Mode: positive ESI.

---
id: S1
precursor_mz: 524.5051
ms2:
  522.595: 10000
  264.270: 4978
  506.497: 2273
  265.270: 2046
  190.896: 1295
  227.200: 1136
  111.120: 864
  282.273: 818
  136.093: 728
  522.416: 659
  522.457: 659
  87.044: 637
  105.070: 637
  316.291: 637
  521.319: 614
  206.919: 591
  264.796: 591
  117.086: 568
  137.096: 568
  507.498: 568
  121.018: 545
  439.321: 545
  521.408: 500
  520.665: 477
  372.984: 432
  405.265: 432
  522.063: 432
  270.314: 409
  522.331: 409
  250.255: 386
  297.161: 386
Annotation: Tentative composition C33H66NO3+. Much of the strong signal is not assigned to this ion. tR 9.5 min.

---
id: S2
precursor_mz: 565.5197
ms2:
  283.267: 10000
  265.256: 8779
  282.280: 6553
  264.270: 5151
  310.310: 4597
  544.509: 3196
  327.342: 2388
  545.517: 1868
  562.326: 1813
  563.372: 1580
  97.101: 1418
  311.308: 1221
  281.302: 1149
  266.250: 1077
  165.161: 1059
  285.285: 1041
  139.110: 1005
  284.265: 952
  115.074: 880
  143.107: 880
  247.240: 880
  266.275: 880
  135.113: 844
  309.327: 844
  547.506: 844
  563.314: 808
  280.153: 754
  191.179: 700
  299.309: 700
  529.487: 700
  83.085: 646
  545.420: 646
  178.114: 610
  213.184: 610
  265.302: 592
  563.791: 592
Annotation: Ion formula C36H69O4+; adduct and structure open. Much of the strong signal is not assigned to this ion. tR 9.6 min.

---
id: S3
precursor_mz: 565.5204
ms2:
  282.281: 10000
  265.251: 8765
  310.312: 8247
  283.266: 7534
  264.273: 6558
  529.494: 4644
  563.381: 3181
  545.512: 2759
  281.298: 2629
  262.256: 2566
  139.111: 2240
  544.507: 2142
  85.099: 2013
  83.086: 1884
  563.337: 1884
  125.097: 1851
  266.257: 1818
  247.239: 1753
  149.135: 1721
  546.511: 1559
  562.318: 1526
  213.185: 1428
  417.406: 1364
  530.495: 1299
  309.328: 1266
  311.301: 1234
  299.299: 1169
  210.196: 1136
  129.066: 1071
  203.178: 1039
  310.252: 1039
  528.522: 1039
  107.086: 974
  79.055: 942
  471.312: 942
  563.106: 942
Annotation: Ion formula C36H69O4+; adduct and structure open. This scan alone may not settle the call. Much of the strong signal is not assigned to this ion. tR 9.6 min.

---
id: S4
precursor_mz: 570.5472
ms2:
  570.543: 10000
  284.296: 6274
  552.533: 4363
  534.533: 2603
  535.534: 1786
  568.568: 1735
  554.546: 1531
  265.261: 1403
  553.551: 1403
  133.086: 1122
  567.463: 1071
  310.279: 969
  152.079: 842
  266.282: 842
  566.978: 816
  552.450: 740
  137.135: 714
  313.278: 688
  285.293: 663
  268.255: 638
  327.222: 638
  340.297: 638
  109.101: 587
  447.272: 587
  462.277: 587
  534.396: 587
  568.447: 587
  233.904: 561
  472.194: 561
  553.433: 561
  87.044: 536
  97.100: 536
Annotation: Probably Cer 35:0;O3, C35H71NO4, as [M+H]+. tR 9.6 min.

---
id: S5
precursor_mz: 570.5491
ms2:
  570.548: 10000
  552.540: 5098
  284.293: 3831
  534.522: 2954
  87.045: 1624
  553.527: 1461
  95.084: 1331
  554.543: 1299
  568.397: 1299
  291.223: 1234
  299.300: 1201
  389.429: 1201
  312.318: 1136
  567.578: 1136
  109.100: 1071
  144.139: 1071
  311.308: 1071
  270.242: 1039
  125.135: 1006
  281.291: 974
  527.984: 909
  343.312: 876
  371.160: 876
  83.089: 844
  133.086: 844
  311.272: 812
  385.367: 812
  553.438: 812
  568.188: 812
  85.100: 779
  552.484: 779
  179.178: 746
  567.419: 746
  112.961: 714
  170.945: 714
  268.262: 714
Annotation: Ion formula C35H72NO4+; adduct and structure open. This scan alone may not settle the call. tR 9.6 min.

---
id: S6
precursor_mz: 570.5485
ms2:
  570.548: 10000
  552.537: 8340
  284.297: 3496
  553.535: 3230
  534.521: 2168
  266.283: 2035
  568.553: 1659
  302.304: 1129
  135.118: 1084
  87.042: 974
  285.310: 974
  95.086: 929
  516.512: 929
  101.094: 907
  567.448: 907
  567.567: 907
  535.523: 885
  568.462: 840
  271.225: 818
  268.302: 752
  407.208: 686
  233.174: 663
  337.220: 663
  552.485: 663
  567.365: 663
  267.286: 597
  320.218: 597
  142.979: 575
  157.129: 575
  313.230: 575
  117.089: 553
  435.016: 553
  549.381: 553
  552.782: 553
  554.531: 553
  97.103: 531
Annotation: C35H72NO4+; most likely C35H71NO4 as [M+H]+. No structure assigned. This scan alone may not settle the call. Estimated probability 0.91. tR 9.7 min.
Peak assignments: 95.086 C7H11+; 135.118 C10H15+; 233.174 C12H25O4+; 266.283 C18H36N+; 284.297 C18H38NO+; 302.304 C18H40NO2+; 516.512 C35H66NO+ (3 H2O lost); 552.537 C35H70NO3+ (H2O lost); 570.548 precursor

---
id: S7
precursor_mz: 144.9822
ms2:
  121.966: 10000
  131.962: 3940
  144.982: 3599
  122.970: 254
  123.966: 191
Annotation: Reads as inorganic or metal-containing ion. Estimated probability 0.80. tR 9.7 min.

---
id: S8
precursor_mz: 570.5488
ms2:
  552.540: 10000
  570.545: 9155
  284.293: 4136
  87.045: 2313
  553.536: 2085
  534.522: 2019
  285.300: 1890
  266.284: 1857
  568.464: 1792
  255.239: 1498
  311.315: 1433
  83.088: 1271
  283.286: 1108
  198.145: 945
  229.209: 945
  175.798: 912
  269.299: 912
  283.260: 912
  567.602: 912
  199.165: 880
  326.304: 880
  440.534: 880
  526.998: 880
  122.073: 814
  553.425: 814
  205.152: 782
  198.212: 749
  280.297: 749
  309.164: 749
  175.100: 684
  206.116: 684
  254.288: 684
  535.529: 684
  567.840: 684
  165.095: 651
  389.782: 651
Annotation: Tentative composition C35H72NO4+. Estimated probability 0.59. tR 9.7 min.
Peak assignments: 87.045 C4H7O2+; 266.284 C18H36N+; 326.304 C20H40NO2+; 534.522 C35H68NO2+ (2 H2O lost); 552.540 C35H70NO3+ (H2O lost); 570.545 precursor

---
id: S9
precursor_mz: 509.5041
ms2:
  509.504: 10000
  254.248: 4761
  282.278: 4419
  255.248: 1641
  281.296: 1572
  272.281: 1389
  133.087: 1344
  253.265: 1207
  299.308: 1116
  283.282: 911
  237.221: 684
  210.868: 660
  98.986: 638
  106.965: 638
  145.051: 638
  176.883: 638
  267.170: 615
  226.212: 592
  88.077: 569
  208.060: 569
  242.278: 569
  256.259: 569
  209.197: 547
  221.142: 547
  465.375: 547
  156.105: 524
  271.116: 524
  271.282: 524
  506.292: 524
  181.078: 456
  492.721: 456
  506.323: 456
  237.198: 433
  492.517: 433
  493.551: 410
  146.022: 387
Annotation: Tentative composition C32H65N2O2+. This scan alone may not settle the call. Estimated probability 0.78. tR 9.7 min.
Chance of each structure for C32H64N2O2 [M+H]+: N-[2-(tetradecanoylamino)ethyl]hexadecanamide, CCCCCCCCCCCCCCCC(=O)NCCNC(=O)CCCCCCCCCCCCC 0.09; N-[4-(tetradecanoylamino)butyl]tetradecanamide, CCCCCCCCCCCCCC(=O)NCCCCNC(=O)CCCCCCCCCCCCC 0.03; something else 0.88
Peak assignments: 237.198 C14H25N2O+; 237.221 C16H29O+; 253.265 C16H33N2+; 254.248 C16H32NO+; 281.296 C18H37N2+; 282.278 C18H36NO+; 299.308 C18H39N2O+; 509.504 precursor

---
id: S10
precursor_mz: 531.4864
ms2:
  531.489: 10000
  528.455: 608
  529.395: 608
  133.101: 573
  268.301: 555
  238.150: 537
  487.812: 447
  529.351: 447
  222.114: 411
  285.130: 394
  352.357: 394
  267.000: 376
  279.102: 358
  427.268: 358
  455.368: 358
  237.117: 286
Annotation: Tentative composition C32H64N2NaO2+. Another ion of the same compound would help confirm this. tR 9.7 min.

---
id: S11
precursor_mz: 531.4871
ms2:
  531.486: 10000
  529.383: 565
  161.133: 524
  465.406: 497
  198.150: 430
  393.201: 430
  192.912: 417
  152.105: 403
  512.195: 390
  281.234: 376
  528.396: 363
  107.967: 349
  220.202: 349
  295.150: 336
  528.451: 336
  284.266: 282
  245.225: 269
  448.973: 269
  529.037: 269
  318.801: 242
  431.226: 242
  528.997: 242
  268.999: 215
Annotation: Tentative composition C32H64N2NaO2+. Another ion of the same compound would help confirm this. tR 9.7 min.

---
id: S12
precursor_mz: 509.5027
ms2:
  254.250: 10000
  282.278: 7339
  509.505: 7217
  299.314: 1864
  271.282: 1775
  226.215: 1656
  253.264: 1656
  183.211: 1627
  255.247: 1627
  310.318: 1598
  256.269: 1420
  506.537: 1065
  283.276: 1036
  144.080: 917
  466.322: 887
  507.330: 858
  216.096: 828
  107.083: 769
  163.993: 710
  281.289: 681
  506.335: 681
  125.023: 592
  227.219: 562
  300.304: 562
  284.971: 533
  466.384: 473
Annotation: Tentative composition C32H65N2O2+. This scan alone may not settle the call. Estimated probability 0.78. tR 9.7 min.
Chance of each structure for C32H64N2O2 [M+H]+: N-[2-(tetradecanoylamino)ethyl]hexadecanamide, CCCCCCCCCCCCCCCC(=O)NCCNC(=O)CCCCCCCCCCCCC 0.11; N-[4-(tetradecanoylamino)butyl]tetradecanamide, CCCCCCCCCCCCCC(=O)NCCCCNC(=O)CCCCCCCCCCCCC 0.03; something else 0.86
Peak assignments: 183.211 C13H27+; 253.264 C16H33N2+; 254.250 C16H32NO+; 282.278 C18H36NO+; 283.276 C17H35N2O+; 509.505 precursor

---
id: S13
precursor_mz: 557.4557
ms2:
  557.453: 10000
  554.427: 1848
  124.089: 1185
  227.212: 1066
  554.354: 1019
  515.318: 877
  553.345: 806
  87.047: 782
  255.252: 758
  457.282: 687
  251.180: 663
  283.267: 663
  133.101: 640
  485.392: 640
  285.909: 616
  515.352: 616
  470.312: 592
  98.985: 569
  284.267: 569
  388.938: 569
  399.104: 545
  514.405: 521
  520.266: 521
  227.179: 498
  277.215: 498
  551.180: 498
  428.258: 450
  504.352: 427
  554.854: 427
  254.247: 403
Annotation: Tentative composition C34H62NaO4+. Another ion of the same compound would help confirm this. tR 9.7 min.

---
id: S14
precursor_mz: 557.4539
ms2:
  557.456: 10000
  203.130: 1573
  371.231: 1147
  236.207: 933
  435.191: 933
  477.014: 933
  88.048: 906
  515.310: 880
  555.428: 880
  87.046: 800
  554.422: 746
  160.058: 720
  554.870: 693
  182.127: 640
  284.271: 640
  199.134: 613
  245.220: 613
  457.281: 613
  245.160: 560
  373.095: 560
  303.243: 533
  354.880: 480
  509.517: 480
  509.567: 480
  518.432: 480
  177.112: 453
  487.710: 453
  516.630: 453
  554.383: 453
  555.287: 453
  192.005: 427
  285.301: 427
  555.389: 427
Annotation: Tentative composition C34H62NaO4+. Another ion of the same compound would help confirm this. tR 9.8 min.

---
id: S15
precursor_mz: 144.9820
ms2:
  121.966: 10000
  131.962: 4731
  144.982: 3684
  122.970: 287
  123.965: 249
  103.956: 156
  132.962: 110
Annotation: Reads as inorganic or metal-containing ion. Estimated probability 0.80. tR 9.8 min.

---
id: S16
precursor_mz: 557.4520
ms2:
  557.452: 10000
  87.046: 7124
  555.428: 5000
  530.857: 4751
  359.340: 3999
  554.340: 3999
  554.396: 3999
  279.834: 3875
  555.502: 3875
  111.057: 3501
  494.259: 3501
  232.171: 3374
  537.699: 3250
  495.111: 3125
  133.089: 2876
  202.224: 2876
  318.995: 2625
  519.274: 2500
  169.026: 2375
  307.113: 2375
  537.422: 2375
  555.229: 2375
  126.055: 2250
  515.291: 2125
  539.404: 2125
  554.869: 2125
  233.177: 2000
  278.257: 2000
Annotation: Tentative composition C34H62NaO4+. Another ion of the same compound would help confirm this. Much of the strong signal is not assigned to this ion. tR 9.8 min.

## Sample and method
Source: Homo sapiens
MS platform: maXis
Study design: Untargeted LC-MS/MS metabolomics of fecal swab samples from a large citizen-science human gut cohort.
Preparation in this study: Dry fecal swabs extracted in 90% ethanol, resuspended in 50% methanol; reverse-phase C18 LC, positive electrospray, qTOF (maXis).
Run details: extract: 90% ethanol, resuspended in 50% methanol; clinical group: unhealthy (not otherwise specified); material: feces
Dataset: AmericanGut3K dataset
Repository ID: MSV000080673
